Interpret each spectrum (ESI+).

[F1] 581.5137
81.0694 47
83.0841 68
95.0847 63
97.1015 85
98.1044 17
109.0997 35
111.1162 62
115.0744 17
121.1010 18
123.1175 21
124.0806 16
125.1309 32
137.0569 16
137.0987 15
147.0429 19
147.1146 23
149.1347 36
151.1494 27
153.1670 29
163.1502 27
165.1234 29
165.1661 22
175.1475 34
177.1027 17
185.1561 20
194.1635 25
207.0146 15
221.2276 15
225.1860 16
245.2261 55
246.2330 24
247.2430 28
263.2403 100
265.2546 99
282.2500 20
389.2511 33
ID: Tentative composition C36H69O5+. A better scan would help confirm this. Observed at 549 s.

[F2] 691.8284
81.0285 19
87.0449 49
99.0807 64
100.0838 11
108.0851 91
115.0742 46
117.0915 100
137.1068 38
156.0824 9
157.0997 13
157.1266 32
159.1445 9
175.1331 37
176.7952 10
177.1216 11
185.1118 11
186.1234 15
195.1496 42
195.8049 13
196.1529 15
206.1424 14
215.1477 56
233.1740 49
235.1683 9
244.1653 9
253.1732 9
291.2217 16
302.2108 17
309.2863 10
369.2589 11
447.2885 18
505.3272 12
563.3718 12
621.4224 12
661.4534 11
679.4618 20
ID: Low-mass fragments fit 117.0915 C6H13O2+, 99.0807 C6H11O+. No confident formula. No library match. Observed at 549 s.

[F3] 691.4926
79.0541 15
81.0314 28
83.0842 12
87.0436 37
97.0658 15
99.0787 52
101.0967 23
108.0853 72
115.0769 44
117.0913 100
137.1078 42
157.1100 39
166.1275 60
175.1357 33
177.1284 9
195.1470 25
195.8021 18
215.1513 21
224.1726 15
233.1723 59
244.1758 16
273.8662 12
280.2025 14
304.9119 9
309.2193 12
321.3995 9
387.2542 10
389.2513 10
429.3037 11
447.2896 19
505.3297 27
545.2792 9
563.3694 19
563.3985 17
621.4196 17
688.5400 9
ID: Low-mass fragments fit 137.1078 C8H13N2+, 117.0913 C6H13O2+, 101.0967 C6H13O+, 79.0541 C6H7+. No confident formula. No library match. Observed at 551 s.

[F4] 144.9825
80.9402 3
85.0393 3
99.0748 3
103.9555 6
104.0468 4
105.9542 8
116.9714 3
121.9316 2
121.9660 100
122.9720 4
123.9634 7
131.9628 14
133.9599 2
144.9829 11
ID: Likely inorganic or metal-containing ion. Estimated probability 0.80. Observed at 551 s.

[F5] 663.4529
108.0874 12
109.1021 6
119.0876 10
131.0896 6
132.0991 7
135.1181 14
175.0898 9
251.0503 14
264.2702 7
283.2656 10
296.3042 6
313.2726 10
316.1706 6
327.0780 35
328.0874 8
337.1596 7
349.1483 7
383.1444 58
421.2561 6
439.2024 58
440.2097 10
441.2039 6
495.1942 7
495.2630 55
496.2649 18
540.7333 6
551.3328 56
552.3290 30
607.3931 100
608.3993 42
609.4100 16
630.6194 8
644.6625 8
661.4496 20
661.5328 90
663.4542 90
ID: Composition C42H64O4P+; not identified further. A better scan would help confirm this. Observed at 552 s.

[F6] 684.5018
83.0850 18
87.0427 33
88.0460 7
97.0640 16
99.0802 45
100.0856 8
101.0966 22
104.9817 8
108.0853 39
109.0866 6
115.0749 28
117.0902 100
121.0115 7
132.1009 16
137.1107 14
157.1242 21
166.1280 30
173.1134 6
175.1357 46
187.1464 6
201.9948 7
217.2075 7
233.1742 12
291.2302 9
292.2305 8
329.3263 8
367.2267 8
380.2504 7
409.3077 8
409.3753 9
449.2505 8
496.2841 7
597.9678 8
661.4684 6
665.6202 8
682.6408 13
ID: Low-mass fragments fit 101.0966 C6H13O+, 99.0802 C6H11O+. No confident formula. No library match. Observed at 553 s.

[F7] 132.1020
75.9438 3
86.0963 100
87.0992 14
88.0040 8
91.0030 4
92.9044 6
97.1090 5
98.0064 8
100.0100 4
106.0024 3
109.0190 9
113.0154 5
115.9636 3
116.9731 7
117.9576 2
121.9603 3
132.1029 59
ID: Likely formula C6H13NO2 ([M+H]+, ion C6H14NO2+). Likely class: Carboxylic acids and derivatives. A better scan would help confirm this. Estimated probability 0.93. Observed at 555 s.
Possible structures for C6H13NO2 [M+H]+ (probability): Leucine, CC(C)CC(N)C(=O)O (47%); Isoleucine, CCC(C)C(N)C(=O)O (6%); none of these (47%)
Peak assignments: 132.1029 = C6H14NO2+ precursor; 86.0963 = C5H12N+ loss of CH2O2

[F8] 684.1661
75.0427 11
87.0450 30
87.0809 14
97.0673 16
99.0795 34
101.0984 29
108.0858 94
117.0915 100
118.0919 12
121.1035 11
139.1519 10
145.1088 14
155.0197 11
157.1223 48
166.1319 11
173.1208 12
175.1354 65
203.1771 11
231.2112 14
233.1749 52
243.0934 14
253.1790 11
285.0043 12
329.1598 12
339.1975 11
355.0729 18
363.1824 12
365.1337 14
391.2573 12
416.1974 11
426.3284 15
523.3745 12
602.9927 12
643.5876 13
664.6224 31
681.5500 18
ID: Low-mass fragments fit 157.1223 C9H17O2+, 145.1088 C5H13N4O+, 117.0915 C6H13O2+, 87.0809 C5H11O+. No confident formula. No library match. Observed at 556 s.

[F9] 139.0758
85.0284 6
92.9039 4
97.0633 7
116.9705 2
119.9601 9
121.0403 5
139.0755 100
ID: Tentative composition C8H11O2+. Observed at 560 s.

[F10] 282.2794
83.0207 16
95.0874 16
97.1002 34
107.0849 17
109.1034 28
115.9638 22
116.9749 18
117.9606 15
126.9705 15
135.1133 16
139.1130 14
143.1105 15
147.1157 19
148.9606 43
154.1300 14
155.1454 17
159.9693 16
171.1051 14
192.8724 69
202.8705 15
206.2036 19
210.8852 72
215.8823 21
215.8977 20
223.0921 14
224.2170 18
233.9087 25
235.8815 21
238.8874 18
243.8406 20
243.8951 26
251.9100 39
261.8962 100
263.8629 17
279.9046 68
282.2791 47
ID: Tentative composition C18H36NO+. A better scan would help confirm this. Much of the strong signal is not assigned to this ion. Observed at 561 s.

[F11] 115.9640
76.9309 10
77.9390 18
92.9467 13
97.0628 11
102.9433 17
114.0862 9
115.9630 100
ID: Likely inorganic or metal-containing ion. Estimated probability 0.65. Observed at 561 s.

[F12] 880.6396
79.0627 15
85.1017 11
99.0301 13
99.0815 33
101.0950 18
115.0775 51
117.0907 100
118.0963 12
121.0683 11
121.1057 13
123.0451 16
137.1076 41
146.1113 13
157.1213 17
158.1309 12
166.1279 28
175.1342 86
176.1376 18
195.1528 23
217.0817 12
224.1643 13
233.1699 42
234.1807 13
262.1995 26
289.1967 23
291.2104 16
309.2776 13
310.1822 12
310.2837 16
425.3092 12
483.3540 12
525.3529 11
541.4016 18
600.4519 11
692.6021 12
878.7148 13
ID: Low-mass fragments fit 137.1076 C8H13N2+, 117.0907 C6H13O2+, 85.1017 C6H13+. No confident formula. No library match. Observed at 562 s.

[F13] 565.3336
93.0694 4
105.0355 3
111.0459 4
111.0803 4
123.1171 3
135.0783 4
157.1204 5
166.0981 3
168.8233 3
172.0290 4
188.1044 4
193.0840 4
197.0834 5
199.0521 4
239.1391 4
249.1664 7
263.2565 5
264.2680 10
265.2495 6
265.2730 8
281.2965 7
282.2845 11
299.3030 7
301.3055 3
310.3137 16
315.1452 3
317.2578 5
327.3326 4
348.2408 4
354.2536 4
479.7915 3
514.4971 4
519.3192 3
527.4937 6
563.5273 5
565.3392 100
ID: Low-mass fragments fit 166.0981 C8H12N3O+, 123.1171 C9H15+, 111.0803 C7H11O+. No confident formula. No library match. Observed at 563 s.

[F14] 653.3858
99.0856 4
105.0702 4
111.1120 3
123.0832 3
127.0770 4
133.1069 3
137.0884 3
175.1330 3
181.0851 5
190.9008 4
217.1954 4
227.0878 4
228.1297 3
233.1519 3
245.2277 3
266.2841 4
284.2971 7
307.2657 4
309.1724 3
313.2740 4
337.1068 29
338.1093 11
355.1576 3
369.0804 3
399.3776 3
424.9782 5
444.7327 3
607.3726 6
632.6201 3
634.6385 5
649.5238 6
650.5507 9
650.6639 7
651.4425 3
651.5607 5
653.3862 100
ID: Low-mass fragments fit 105.0702 C8H9+. No confident formula. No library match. Observed at 565 s.

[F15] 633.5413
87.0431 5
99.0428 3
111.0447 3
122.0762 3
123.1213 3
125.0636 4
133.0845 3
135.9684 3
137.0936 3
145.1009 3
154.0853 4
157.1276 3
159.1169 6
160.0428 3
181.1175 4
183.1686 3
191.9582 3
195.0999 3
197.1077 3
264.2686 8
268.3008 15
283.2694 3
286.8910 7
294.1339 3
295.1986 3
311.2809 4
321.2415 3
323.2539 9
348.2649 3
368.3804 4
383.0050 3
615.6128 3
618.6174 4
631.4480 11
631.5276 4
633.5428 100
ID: Low-mass fragments fit 159.1169 C12H15+, 145.1009 C11H13+. No confident formula. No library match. Observed at 566 s.

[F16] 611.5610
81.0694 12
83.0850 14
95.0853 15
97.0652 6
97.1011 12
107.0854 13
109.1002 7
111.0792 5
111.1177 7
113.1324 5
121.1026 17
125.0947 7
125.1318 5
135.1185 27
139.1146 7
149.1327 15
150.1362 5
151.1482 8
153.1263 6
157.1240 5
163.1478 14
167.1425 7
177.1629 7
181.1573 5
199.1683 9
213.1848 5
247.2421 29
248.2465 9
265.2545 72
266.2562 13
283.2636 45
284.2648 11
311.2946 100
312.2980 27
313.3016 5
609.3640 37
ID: Tentative composition C38H75O5+. This ion alone may not settle the call. Estimated probability 0.69. Observed at 568 s.
Peak assignments: 311.2946 = C20H39O2+; 283.2636 = C18H35O2+; 247.2421 = C18H31+; 213.1848 = C13H25O2+; 177.1629 = C13H21+; 167.1425 = C11H19O+; 163.1478 = C12H19+; 151.1482 = C11H19+; 149.1327 = C11H17+; 125.1318 = C9H17+; 113.1324 = C8H17+; 111.1177 = C8H15+; 107.0854 = C8H11+; 97.1011 = C7H13+; 97.0652 = C6H9O+; 95.0853 = C7H11+; 83.0850 = C6H11+; 81.0694 = C6H9+

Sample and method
Organism: Homo sapiens
MS platform: maXis
Sample: clinical group: rotavirus vaccine responder; extract: ethanol extraction; material: stool; recent antibiotic use: <6 months
Project: CMI - UVA Fecal Metabolomics 10.11.2018
